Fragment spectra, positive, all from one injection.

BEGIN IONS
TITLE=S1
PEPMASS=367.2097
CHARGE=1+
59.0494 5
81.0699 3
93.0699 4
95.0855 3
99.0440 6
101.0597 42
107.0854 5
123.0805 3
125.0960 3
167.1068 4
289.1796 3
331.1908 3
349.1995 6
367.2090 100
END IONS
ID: Neutral losses: H2O to 349.1995. Ion formula probably C18H32NaO6+. A better scan would help confirm this. Confidence 0.69. Elutes at 268 s.

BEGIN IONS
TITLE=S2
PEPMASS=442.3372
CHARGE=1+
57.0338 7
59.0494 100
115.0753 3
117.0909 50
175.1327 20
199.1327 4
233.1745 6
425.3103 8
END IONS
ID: Fragments: 117.0909 C6H13O2+, 59.0494 C3H7O+. Likely PPG (7), CC(O)COC(C)COC(C)COC(C)COC(C)COC(C)COC(C)CO (C21H44O8, [M+NH4]+). Class: Organooxygen compounds. Confidence 0.86. Elutes at 268 s.
Chance of each structure for C21H44O8 [M+NH4]+: PPG (7), CC(O)COC(C)COC(C)COC(C)COC(C)COC(C)COC(C)CO (86%); CC(O)COCC(C)OCC(C)OCC(C)OCC(C)OCC(C)OCC(C)O (3%); something else (11%)

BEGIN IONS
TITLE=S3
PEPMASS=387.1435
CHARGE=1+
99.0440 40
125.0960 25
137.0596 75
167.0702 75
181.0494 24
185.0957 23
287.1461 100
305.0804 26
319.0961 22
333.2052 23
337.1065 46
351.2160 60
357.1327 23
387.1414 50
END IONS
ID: Neutral losses: CH2O to 357.1327. Fragment formulas: 167.0702 C9H11O3+, 137.0596 C8H9O2+. Ion formula probably C21H23O7+. Confidence 0.88. Elutes at 269 s.

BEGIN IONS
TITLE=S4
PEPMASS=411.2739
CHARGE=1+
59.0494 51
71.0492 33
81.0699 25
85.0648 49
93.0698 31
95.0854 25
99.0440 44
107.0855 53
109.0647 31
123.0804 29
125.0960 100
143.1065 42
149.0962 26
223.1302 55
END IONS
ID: Assigned ions: 125.0960 C8H13O+, 107.0855 C8H11+. C23H39O6+; most likely C23H38O6 as [M+H]+. No structure assigned. Confidence 0.90. Elutes at 271 s.

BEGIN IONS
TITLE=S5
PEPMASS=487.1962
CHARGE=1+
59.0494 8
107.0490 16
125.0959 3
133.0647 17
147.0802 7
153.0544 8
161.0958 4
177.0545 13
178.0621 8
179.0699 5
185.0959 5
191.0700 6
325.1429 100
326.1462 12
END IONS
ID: Neutral losses: C6H10O5 to 325.1429. Candidate ion formulas, none certain: C26H31O9+ 0.90. If C26H31O9+: peaks explained: 325.1429 C20H21O4+, 133.0647 C9H9O+. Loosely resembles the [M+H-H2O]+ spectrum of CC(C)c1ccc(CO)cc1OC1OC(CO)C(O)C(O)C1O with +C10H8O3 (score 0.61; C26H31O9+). Elutes at 271 s.

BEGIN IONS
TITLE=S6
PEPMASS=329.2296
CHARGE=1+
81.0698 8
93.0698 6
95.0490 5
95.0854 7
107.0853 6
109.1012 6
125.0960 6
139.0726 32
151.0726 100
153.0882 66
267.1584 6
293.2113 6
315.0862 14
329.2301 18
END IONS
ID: Low-mass fragments fit 125.0960 C8H13O+, 109.1012 C8H13+, 107.0853 C8H11+, 95.0854 C7H11+, 93.0698 C7H9+, 81.0698 C6H9+. Candidate ion formulas, none certain: C16H34NaO5+ 0.09. Elutes at 272 s.

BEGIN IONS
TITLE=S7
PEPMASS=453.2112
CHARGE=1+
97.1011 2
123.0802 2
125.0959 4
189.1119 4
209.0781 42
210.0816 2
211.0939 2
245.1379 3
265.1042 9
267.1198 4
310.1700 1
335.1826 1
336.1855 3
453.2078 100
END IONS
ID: Ion formula probably C21H34NaO9+. A better scan would help confirm this. Confidence 0.53. Elutes at 272 s.

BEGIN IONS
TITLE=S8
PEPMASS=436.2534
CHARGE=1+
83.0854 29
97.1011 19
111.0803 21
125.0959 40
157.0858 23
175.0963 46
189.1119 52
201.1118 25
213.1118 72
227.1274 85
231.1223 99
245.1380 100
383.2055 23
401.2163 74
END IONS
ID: Neutral losses: H2O + NH3 to 401.2163. Assigned ions: 245.1380 C12H21O5+, 231.1223 C11H19O5+, 227.1274 C12H19O4+. Ion formula probably C20H38NO9+. Elutes at 273 s.

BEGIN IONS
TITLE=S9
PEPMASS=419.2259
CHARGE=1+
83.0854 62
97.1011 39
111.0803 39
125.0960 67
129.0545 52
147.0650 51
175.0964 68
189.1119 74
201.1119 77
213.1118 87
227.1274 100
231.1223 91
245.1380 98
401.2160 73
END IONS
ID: Neutral losses: H2O to 401.2160. Main product ions: 245.1380 C12H21O5+, 231.1223 C11H19O5+, 227.1274 C12H19O4+, 213.1118 C11H17O4+. Ion formula probably C20H35O9+. Elutes at 273 s.

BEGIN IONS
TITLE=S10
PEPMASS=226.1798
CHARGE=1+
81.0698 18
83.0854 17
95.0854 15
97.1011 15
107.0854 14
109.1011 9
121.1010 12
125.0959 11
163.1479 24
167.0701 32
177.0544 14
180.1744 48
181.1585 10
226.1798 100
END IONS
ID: Neutral losses: CH3NO to 181.1585, CH2O2 to 180.1744. Ion formula probably C13H24NO2+. Confidence 0.81. Elutes at 273 s.

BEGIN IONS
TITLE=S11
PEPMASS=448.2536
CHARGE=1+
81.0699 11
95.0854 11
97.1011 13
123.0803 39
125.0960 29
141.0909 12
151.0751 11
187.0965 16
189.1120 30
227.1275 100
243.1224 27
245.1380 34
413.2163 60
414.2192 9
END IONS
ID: Neutral losses: H2O + NH3 to 413.2163. Ion formula probably C21H38NO9+. Elutes at 274 s.

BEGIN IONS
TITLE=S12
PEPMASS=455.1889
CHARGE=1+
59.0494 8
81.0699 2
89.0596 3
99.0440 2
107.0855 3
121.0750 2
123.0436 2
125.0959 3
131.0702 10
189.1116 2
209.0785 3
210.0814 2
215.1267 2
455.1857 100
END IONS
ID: Low-mass fragments fit 131.0702 C6H11O3+, 125.0959 C8H13O+, 107.0855 C8H11+, 99.0440 C5H7O2+, 89.0596 C4H9O2+, 81.0699 C6H9+, 59.0494 C3H7O+. Commonly read as 89.0596 (polyethylene glycol unit), though other structures fit. Candidate ion formulas, none certain: C20H32NaO10+ 0.25. Elutes at 274 s.

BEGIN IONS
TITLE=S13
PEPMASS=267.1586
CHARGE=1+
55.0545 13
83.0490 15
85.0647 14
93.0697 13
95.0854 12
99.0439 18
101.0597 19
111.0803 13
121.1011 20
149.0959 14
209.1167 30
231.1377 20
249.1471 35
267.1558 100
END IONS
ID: Neutral losses: H2O to 249.1471, 2 H2O to 231.1377, C6H10O4 to 121.1011. Low-mass fragments fit 149.0959 C10H13O+, 121.1011 C9H13+, 111.0803 C7H11O+, 101.0597 C5H9O2+, 99.0439 C5H7O2+, 85.0647 C5H9O+, 83.0490 C5H7O+, 55.0545 C4H7+. Elutes at 275 s.

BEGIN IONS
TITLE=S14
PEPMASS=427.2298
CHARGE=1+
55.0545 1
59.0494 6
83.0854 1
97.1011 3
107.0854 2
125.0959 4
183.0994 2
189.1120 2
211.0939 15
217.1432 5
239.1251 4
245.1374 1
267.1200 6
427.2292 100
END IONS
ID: Ion formula probably C20H36NaO8+. Elutes at 275 s.

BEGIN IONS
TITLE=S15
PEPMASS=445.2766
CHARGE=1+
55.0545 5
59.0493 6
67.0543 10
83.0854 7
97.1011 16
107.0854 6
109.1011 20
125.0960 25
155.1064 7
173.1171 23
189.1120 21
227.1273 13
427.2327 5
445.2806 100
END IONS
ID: Low-mass fragments fit 173.1171 C9H17O3+, 155.1064 C9H15O2+, 125.0960 C8H13O+, 109.1011 C8H13+, 107.0854 C8H11+, 97.1011 C7H13+, 83.0854 C6H11+, 67.0543 C5H7+. Elutes at 276 s.

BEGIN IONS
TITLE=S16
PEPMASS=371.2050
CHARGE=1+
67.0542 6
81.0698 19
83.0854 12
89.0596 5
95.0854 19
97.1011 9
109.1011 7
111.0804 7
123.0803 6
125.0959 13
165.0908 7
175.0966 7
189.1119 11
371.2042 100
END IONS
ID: Low-mass fragments fit 125.0959 C8H13O+, 111.0804 C7H11O+, 109.1011 C8H13+, 97.1011 C7H13+, 95.0854 C7H11+, 83.0854 C6H11+, 81.0698 C6H9+, 67.0542 C5H7+. Candidate ion formulas, none certain: C19H31O7+ 0.45. Elutes at 277 s.

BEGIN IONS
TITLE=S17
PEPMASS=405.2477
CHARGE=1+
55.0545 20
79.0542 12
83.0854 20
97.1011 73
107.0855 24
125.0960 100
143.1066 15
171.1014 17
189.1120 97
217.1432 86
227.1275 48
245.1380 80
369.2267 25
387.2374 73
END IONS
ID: Neutral losses: H2O to 387.2374, 2 H2O to 369.2267. Assigned ions: 217.1432 C11H21O4+, 189.1120 C9H17O4+, 125.0960 C8H13O+. Ion formula probably C20H37O8+. Elutes at 277 s.

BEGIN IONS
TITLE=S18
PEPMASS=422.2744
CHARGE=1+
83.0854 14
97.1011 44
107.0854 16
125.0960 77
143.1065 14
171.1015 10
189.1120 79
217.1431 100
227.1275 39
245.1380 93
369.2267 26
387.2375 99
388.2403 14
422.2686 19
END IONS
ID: Neutral losses: H2O + NH3 to 387.2375. Fragments: 387.2375 C20H35O7+, 245.1380 C12H21O5+, 217.1431 C11H21O4+, 189.1120 C9H17O4+, 125.0960 C8H13O+, 97.1011 C7H13+. Ion formula probably C20H40NO8+. Elutes at 277 s.

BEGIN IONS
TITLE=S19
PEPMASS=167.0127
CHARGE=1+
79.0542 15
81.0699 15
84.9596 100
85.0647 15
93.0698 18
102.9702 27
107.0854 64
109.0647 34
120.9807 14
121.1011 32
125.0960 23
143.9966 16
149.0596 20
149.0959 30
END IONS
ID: Reads as inorganic or metal-containing ion. A better scan would help confirm this. Confidence 0.78. Elutes at 277 s.

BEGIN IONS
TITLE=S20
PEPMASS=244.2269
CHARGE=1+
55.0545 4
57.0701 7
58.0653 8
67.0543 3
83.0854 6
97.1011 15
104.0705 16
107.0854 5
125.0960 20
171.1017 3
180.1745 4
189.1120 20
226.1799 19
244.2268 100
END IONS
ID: Peaks explained: 125.0960 C8H13O+, 104.0705 C4H10NO2+, 97.1011 C7H13+. C14H30NO2+; most likely C14H29NO2 as [M+H]+. No structure assigned. Confidence 0.80. Elutes at 278 s.

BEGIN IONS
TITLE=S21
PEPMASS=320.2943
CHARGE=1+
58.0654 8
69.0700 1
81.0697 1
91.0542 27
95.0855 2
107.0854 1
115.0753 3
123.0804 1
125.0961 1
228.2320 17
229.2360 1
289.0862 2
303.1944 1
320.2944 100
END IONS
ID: Fragments: 228.2320 C14H30NO+, 91.0542 C7H7+. C21H38NO+; most likely C21H38NO as [M]+. No structure assigned. Class: Benzene and substituted derivatives. Confidence 0.88. Elutes at 279 s.
Chance of each structure for C21H38NO [M]+: benzyl-(12-hydroxydodecyl)-dimethylazanium, C[N+](C)(CCCCCCCCCCCCO)Cc1ccccc1 (30%); benzyl-(2-hydroxydodecyl)-dimethylazanium, CCCCCCCCCCC(O)C[N+](C)(C)Cc1ccccc1 (11%); something else (59%)

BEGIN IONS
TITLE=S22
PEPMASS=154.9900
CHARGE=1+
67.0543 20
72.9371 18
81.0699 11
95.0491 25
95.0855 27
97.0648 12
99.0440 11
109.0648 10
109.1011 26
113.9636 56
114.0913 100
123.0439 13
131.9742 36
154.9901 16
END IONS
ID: Probably not a sample metabolite as such: iron adduct ion, FeC4H7N2O+. A better scan would help confirm this. Confidence 0.93. Elutes at 279 s.

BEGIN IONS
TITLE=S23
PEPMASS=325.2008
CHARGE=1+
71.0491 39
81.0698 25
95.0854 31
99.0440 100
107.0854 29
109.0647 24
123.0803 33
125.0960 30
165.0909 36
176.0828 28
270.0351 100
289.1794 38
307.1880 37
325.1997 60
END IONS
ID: Neutral losses: 2 H2O to 289.1794. Fragments: 289.1794 C18H25O3+, 99.0440 C5H7O2+, 71.0491 C4H7O+. Ion formula C18H29O5+; adduct and structure open. Confidence 1.00. Elutes at 280 s.

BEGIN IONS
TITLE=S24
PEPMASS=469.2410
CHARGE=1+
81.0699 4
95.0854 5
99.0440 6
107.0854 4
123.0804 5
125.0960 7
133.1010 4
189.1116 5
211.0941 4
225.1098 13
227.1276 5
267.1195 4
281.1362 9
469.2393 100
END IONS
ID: Peaks explained: 281.1362 C13H22NaO5+, 227.1276 C12H19O4+, 225.1098 C10H18NaO4+, 125.0960 C8H13O+, 99.0440 C5H7O2+, 95.0854 C7H11+. C22H38NaO9+; most likely C22H38O9 as [M+Na]+. No structure assigned. Confidence 0.90. Elutes at 280 s.

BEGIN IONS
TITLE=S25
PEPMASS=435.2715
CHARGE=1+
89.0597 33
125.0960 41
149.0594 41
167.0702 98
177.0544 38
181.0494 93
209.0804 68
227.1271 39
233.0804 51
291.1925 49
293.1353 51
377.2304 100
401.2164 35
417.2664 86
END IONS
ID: Low-mass fragments fit 125.0960 C8H13O+, 89.0597 C4H9O2+. Commonly read as 89.0597 (polyethylene glycol unit), though other structures fit. Candidate ion formulas, none certain: C23H40NaO6+ 0.15. Elutes at 281 s.

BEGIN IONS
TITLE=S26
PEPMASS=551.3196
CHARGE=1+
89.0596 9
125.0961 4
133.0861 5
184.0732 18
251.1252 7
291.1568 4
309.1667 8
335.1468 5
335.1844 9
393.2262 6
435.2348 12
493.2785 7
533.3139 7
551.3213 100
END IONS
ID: Low-mass fragments fit 133.0861 C6H13O3+, 125.0961 C8H13O+, 89.0596 C4H9O2+. Commonly read as 133.0861 (polyethylene glycol unit), 89.0596 (polyethylene glycol unit), though other structures fit. Elutes at 282 s.

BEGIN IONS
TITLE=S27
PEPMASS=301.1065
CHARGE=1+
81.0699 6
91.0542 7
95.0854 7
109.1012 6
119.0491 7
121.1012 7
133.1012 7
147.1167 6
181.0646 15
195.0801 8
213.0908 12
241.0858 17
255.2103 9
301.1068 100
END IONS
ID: Neutral losses: C2H4O2 to 241.0858. Fragment formulas: 241.0858 C15H13O3+, 213.0908 C14H13O2+, 195.0801 C14H11O+, 181.0646 C13H9O+. Ion formula probably C17H17O5+. Confidence 0.89. Elutes at 282 s.

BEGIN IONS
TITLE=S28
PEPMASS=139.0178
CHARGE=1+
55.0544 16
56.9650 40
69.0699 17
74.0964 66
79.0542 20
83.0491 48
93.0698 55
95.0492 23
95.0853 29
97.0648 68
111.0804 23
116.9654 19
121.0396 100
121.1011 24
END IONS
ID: Low-mass fragments fit 55.0544 C4H7+. Elutes at 282 s.

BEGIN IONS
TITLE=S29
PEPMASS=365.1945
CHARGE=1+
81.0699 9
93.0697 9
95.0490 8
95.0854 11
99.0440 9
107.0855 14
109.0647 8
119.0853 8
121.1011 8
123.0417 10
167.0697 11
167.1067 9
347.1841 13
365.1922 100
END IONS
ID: Neutral losses: H2O to 347.1841. Ion formula probably C18H30NaO6+. A better scan would help confirm this. Confidence 0.70. Elutes at 283 s.

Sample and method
Source given for the study: built environment
Acquired on: Q Exactive
Preparation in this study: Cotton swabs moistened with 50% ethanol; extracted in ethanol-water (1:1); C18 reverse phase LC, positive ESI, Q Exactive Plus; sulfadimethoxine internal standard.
Method: C18 positive ESI Q Exactive Plus
Material: wood surface swab
Surface location: Recycle Container Case
Extract: 50% ethanol
Setting: teaching building
Study: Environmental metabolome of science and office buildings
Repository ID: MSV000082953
